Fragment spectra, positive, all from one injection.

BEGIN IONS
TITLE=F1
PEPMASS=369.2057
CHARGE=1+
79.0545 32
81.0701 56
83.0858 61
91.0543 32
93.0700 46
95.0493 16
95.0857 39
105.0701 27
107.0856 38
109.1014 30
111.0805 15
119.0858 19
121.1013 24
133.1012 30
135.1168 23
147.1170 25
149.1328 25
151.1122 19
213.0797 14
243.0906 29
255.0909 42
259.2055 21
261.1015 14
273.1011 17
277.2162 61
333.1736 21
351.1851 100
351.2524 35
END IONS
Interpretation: By mass alone: 151.1122 C10H15O+, 149.1328 C11H17+, 147.1170 C11H15+, 135.1168 C10H15+, 133.1012 C10H13+, 121.1013 C9H13+, 119.0858 C9H11+, 111.0805 C7H11O+, 109.1014 C8H13+, 107.0856 C8H11+, 105.0701 C8H9+, 95.0857 C7H11+, 95.0493 C6H7O+, 93.0700 C7H9+, 91.0543 C7H7+, 83.0858 C6H11+, 81.0701 C6H9+, 79.0545 C6H7+. Observed at 10.5 min.

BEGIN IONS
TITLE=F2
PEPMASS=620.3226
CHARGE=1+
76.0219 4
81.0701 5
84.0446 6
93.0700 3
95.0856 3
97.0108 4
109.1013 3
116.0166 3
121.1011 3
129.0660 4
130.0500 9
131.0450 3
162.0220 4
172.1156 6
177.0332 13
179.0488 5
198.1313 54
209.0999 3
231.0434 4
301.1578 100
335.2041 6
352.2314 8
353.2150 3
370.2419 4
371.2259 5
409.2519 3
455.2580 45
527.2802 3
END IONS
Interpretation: By mass alone: 130.0500 C5H8NO3+, 84.0446 C4H6NO+. Observed at 10.6 min.

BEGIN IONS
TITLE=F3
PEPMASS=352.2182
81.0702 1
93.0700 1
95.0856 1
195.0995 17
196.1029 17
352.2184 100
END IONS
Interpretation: By mass alone: 95.0856 C7H11+, 81.0702 C6H9+. Observed at 10.7 min.

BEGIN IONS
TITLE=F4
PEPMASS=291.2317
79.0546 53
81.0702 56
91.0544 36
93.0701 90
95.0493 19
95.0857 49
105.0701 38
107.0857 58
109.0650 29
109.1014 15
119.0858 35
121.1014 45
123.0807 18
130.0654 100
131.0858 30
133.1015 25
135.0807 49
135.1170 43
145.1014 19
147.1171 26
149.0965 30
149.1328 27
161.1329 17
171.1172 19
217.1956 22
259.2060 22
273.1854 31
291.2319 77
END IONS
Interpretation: Ion formula C19H31O2+; adduct and structure open. (p = 1.00). Observed at 10.7 min.
Peaks: 79.0546: C6H7+ | 81.0702: C6H9+ | 91.0544: C7H7+ | 93.0701: C7H9+ | 95.0493: C6H7O+ | 95.0857: C7H11+ | 105.0701: C8H9+ | 107.0857: C8H11+ | 109.0650: C7H9O+ | 109.1014: C8H13+ | 119.0858: C9H11+ | 121.1014: C9H13+ | 123.0807: C8H11O+ | 131.0858: C10H11+ | 133.1015: C10H13+ | 135.0807: C9H11O+ | 135.1170: C10H15+ | 145.1014: C11H13+ | 147.1171: C11H15+ | 149.0965: C10H13O+ | 149.1328: C11H17+ | 161.1329: C12H17+ | 217.1956: C16H25+ (loss of C3H6O2) | 259.2060: C18H27O+ (loss of CH4O) | 291.2319: C19H31O2+ (precursor)

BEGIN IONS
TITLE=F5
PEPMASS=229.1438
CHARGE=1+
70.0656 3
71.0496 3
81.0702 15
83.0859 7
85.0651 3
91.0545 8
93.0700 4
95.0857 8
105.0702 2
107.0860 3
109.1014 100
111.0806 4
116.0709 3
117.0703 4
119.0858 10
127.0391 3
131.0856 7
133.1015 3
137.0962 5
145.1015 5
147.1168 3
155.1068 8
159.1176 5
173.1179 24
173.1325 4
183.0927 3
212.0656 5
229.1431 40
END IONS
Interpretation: Ion C12H21O4+, likely [M+H]+ of C12H20O4; structure open. (p = 0.90). Observed at 10.9 min.
Peaks: 81.0702: C6H9+ | 83.0859: C6H11+ | 91.0545: C7H7+ | 93.0700: C7H9+ | 95.0857: C7H11+ | 109.1014: C8H13+ | 111.0806: C7H11O+ | 119.0858: C9H11+ | 131.0856: C10H11+ (loss of C2H10O4) | 137.0962: C9H13O+ (loss of C3H8O3) | 145.1015: C11H13+ (loss of CH8O4) | 155.1068: C9H15O2+ (loss of C3H6O2) | 173.1179: C9H17O3+ (loss of C3H4O) | 229.1431: C12H21O4+ (precursor)

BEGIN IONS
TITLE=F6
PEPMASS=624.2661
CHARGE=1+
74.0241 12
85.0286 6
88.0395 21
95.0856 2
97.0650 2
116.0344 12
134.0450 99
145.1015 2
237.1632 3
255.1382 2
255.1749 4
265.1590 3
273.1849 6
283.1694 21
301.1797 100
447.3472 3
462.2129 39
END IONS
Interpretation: Best ion formula, uncertain: C30H42NO13+. (p = 0.83). Observed at 11.2 min.
Peaks: 74.0241: C2H4NO2+ | 85.0286: C4H5O2+ | 88.0395: C3H6NO2+ | 116.0344: C4H6NO3+ | 134.0450: C4H8NO4+ | 255.1749: C18H23O+ | 273.1849: C18H25O2+ | 283.1694: C19H23O2+ | 301.1797: C19H25O3+ | 462.2129: C24H32NO8+

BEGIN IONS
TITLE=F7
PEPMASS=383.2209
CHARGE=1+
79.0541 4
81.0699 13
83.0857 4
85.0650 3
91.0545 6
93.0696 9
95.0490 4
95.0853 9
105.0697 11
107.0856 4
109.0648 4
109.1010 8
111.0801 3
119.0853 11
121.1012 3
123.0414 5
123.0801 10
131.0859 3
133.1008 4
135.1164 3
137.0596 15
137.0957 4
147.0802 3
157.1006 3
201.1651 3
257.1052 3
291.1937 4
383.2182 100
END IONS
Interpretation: By mass alone: 135.1164 C10H15+, 133.1008 C10H13+, 131.0859 C10H11+, 121.1012 C9H13+, 119.0853 C9H11+, 109.1010 C8H13+, 109.0648 C7H9O+, 107.0856 C8H11+, 105.0697 C8H9+, 95.0853 C7H11+, 93.0696 C7H9+, 91.0545 C7H7+, 85.0650 C5H9O+, 83.0857 C6H11+, 81.0699 C6H9+, 79.0541 C6H7+. Observed at 11.3 min.

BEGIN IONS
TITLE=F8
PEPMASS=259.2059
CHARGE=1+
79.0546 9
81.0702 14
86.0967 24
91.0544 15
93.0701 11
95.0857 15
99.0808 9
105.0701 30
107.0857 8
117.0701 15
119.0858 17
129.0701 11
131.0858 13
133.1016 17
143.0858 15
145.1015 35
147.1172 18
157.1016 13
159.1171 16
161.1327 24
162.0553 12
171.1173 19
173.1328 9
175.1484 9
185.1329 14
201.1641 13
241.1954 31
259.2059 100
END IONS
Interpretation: Losses from the precursor: H2O to 241.1954. By mass alone: 173.1328 C13H17+, 171.1173 C13H15+, 161.1327 C12H17+, 159.1171 C12H15+, 157.1016 C12H13+, 147.1172 C11H15+, 145.1015 C11H13+, 143.0858 C11H11+, 133.1016 C10H13+, 131.0858 C10H11+, 129.0701 C10H9+, 119.0858 C9H11+, 117.0701 C9H9+, 107.0857 C8H11+, 105.0701 C8H9+, 99.0808 C6H11O+, 95.0857 C7H11+, 93.0701 C7H9+, 91.0544 C7H7+, 81.0702 C6H9+, 79.0546 C6H7+. Observed at 11.3 min.

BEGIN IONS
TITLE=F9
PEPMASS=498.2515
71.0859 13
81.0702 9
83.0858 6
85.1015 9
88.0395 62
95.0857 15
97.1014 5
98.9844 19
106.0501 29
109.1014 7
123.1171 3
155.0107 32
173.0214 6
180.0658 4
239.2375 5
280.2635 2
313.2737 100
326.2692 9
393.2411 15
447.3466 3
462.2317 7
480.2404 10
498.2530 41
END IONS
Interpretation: Losses from the precursor: H2O to 480.2404. By mass alone: 109.1014 C8H13+, 106.0501 C3H8NO3+, 95.0857 C7H11+, 88.0395 C3H6NO2+, 85.1015 C6H13+, 83.0858 C6H11+, 81.0702 C6H9+, 71.0859 C5H11+. Observed at 11.4 min.

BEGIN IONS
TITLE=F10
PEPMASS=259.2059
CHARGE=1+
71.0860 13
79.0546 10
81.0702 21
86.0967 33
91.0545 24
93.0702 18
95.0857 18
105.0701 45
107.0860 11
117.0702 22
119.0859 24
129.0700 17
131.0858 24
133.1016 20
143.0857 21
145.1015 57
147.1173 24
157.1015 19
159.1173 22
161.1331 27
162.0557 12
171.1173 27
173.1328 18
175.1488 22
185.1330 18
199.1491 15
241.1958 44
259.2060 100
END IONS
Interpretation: Losses from the precursor: H2O to 241.1958. By mass alone: 173.1328 C13H17+, 171.1173 C13H15+, 161.1331 C12H17+, 159.1173 C12H15+, 157.1015 C12H13+, 147.1173 C11H15+, 145.1015 C11H13+, 143.0857 C11H11+, 133.1016 C10H13+, 131.0858 C10H11+, 129.0700 C10H9+, 119.0859 C9H11+, 117.0702 C9H9+, 107.0860 C8H11+, 105.0701 C8H9+, 95.0857 C7H11+, 93.0702 C7H9+, 91.0545 C7H7+, 81.0702 C6H9+, 79.0546 C6H7+, 71.0860 C5H11+. Observed at 12.0 min.

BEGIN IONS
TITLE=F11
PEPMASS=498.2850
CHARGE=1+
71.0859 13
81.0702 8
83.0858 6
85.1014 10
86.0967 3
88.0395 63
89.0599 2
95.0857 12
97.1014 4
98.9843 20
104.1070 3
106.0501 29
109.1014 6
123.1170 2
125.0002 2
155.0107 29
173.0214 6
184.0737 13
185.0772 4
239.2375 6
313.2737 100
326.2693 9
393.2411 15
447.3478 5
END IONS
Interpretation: A weak lead: LPS 16:0, C22H44NO9P, [M+H]+. (p = 0.55). Observed at 12.6 min.
Peaks: 71.0859: C5H11+ | 81.0702: C6H9+ | 83.0858: C6H11+ | 85.1014: C6H13+ | 88.0395: C3H6NO2+ | 95.0857: C7H11+ | 98.9843: H4O4P+ | 106.0501: C3H8NO3+ | 109.1014: C8H13+ | 155.0107: C3H8O5P+ | 173.0214: C3H10O6P+ | 184.0737: C5H15NO4P+ | 239.2375: C16H31O+ | 313.2737: C19H37O3+ | 326.2693: C19H36NO3+ | 393.2411: C19H38O6P+

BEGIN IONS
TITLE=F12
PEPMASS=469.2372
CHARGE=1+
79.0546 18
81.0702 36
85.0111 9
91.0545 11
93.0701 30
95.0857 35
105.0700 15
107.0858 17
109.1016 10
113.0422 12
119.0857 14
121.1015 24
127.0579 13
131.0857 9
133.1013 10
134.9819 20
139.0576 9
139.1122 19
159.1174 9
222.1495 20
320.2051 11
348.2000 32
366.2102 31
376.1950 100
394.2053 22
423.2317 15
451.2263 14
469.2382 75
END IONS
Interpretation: Ion C23H37N2O6S+, likely [M+H]+ of C23H36N2O6S; structure open. (p = 0.71). Observed at 13.0 min.
Peaks: 79.0546: C6H7+ | 81.0702: C6H9+ | 85.0111: C4H5S+ | 91.0545: C7H7+ | 93.0701: C7H9+ | 95.0857: C7H11+ | 105.0700: C8H9+ | 107.0858: C8H11+ | 109.1016: C8H13+ | 113.0422: C6H9S+ | 119.0857: C9H11+ | 121.1015: C9H13+ | 127.0579: C7H11S+ | 131.0857: C10H11+ | 133.1013: C10H13+ | 139.0576: C8H11S+ | 139.1122: C9H15O+ | 159.1174: C12H15+ | 222.1495: C13H20NO2+ | 320.2051: C19H30NOS+ | 348.2000: C20H30NO2S+ | 366.2102: C20H32NO3S+ | 376.1950: C21H30NO3S+ (loss of C2H7NO3) | 394.2053: C21H32NO4S+ (loss of C2H5NO2) | 423.2317: C22H35N2O4S+ (loss of CH2O2) | 451.2263: C23H35N2O5S+ (loss of H2O) | 469.2382: C23H37N2O6S+ (precursor)

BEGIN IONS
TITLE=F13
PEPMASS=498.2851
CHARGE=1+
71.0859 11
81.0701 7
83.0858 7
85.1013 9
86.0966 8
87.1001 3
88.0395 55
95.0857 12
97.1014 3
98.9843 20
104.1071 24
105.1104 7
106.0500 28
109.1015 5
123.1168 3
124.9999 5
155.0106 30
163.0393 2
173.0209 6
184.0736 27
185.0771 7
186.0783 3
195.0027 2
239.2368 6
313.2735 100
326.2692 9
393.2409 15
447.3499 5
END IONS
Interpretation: Likely the lipid LPS 16:0 (C22H44NO9P, [M+H]+). (p = 0.89). Observed at 13.2 min.
Peaks: 71.0859: C5H11+ | 81.0701: C6H9+ | 83.0858: C6H11+ | 85.1013: C6H13+ | 86.0966: C5H12N+ | 88.0395: C3H6NO2+ | 95.0857: C7H11+ | 98.9843: H4O4P+ | 104.1071: C5H14NO+ | 106.0500: C3H8NO3+ | 109.1015: C8H13+ | 124.9999: C2H6O4P+ | 155.0106: C3H8O5P+ | 173.0209: C3H10O6P+ | 184.0736: C5H15NO4P+ | 239.2368: C16H31O+ | 313.2735: C19H37O3+ | 326.2692: C19H36NO3+ | 393.2409: C19H38O6P+

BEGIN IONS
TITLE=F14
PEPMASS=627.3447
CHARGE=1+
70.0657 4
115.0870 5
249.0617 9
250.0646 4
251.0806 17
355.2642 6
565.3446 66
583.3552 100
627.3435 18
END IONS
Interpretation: Losses from the precursor: CO2 to 583.3552. By mass alone: 115.0870 C5H11N2O+. Observed at 13.9 min.

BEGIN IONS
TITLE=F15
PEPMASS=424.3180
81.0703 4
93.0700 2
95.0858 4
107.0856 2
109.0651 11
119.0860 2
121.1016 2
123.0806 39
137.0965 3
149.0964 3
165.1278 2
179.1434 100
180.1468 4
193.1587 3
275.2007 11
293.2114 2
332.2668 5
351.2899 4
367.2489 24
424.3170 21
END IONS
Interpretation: Ranked ion formulas (unconfirmed): C23H42N3O4+ 0.43. By mass alone: 123.0806 C8H11O+, 109.0651 C7H9O+. Observed at 14.1 min.

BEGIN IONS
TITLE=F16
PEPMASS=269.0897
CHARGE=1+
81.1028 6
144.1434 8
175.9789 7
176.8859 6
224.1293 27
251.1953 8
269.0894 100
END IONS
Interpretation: Best ion formula, uncertain: C13H14N2NaO3+. Possibly formed in the source. Observed at 14.9 min.

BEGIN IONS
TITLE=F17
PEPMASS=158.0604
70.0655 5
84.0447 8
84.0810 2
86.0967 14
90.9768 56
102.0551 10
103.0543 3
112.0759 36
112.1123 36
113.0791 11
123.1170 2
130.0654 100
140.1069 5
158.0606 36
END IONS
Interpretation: Best ion formula, uncertain: C10H8NO+. This spectrum alone may not be enough to confirm it. Observed at 15.5 min.

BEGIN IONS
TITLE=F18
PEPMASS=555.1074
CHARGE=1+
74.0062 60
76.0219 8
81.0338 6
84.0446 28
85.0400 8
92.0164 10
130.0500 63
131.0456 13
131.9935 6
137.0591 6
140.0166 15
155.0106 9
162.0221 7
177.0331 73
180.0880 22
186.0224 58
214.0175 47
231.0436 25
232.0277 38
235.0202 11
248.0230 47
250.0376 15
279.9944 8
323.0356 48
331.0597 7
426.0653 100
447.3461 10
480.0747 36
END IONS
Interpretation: Losses from the precursor: C2H5NO2 to 480.0747, C5H7NO3 to 426.0653. By mass alone: 130.0500 C5H8NO3+, 85.0400 C3H5N2O+, 84.0446 C4H6NO+, 81.0338 C5H5O+. Observed at 15.6 min.

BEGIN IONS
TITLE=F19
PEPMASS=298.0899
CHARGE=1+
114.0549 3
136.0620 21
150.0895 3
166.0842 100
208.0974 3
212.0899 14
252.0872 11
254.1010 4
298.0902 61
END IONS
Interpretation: Best ion formula, uncertain: C11H17NNaO7+. (p = 0.51). Observed at 15.6 min.
Peaks: 166.0842: C7H13NNaO2+ | 212.0899: C8H15NNaO4+ (loss of C3H2O3) | 298.0902: C11H17NNaO7+ (precursor)

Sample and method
Sample origin: Solanum lycopersicum
Instrument: Q Exactive
Extract: methanol-water (1:1)
Material: Endocarp
Method: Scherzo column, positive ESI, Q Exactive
Project: Tomato Endophyte Positive Mode
Tags: Tomato, Endophyte
